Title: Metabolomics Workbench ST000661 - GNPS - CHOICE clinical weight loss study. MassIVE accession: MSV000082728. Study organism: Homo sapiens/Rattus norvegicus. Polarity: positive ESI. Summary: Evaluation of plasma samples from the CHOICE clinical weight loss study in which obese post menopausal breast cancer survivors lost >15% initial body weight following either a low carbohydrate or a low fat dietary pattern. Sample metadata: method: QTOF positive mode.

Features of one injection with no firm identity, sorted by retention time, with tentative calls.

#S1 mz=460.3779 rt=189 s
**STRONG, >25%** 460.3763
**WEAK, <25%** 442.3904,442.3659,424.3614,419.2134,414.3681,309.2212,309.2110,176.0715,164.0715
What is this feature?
Best ion formula, uncertain: C29H50NO3+. This ion alone may not settle the call.

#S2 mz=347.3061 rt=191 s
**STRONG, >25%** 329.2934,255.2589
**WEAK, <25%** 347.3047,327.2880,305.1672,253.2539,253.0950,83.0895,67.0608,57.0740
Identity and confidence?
Best ion formula, uncertain: C20H41O4+. The selected precursor is its M+2 isotope peak.

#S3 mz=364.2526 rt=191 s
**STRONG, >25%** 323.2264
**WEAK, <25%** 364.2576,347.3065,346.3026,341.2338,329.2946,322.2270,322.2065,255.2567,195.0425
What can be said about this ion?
Tentative formulas, best first: C18H38NO4S+ (score 0.13, explains 44%).
